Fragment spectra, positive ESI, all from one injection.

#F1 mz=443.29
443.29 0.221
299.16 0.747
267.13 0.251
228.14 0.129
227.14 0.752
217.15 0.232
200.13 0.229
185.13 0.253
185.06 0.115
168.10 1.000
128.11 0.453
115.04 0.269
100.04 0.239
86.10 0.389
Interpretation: Ion C21H39N4O6+, likely [M+H]+ of C21H38N4O6; structure open. Confidence 0.74. Observed at 131 s.
Structure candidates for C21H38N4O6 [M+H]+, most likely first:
CC(=O)NCCCCCNC(=O)CCC(=O)NCCCCCN(C)C(=O)CCC(=O)O: 0.48
other: 0.52

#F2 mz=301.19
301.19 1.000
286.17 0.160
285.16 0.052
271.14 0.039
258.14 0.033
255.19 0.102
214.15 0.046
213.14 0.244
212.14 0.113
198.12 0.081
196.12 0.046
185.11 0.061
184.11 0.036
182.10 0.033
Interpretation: Fragments: 285.16 C17H21N2O2+, 255.19 C17H23N2+, 213.14 C14H17N2+, 185.11 C12H13N2+. Best ion formula, uncertain: C18H25N2O2+. Confidence 0.54. Observed at 166 s.
Structure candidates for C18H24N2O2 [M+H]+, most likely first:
CCC(Cc1c(C)n(C)c2cc3c(cc12)CN(C)C3)C(=O)O: 0.14
Cc1c(CC(=O)OC(C)C)c2cc3c(cc2n1C)CN(C)C3: 0.04
CCn1cc(CC(C)C(=O)OC)c2cc3c(cc21)CN(C)C3: 0.04
CCC(Cc1cn(CC)c2cc3c(cc12)CN(C)C3)C(=O)O: 0.04
COC(=O)C(C)Cc1c(C)n(C)c2cc3c(cc12)CN(C)C3: 0.03
other: 0.71

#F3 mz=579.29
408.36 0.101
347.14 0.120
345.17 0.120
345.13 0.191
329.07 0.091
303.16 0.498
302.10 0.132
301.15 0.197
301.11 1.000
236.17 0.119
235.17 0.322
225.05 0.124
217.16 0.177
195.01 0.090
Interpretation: Best ion formula, uncertain: C32H44NaO8+. Confidence 0.53. Observed at 174 s.

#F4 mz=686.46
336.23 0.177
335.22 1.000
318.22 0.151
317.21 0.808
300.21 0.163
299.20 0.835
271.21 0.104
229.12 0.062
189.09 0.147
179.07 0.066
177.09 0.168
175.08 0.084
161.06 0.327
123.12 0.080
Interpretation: Peaks explained: 335.22 C20H31O4+, 317.21 C20H29O3+, 299.20 C20H27O2+, 161.06 C10H9O2+. Best ion formula, uncertain: C40H64NO8+. Confidence 0.55. Observed at 213 s.

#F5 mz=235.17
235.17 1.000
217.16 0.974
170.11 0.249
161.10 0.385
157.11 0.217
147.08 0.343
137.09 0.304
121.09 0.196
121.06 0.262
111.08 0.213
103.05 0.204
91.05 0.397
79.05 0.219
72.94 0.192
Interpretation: Peaks explained: 217.16 C15H21O+, 121.06 C8H9O+, 91.05 C7H7+. The ion is C15H23O2+. Observed at 222 s.

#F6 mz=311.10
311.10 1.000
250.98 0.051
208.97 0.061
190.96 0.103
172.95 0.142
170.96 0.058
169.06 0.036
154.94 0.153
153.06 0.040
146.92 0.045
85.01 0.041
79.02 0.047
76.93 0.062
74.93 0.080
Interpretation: Best ion formula, uncertain: C15H16N2NaO4+. This ion alone may not settle the call. Observed at 138 s.

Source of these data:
Mass spectrometer: Maxis II HD Bruker q-TOF
Run type: standard
Project: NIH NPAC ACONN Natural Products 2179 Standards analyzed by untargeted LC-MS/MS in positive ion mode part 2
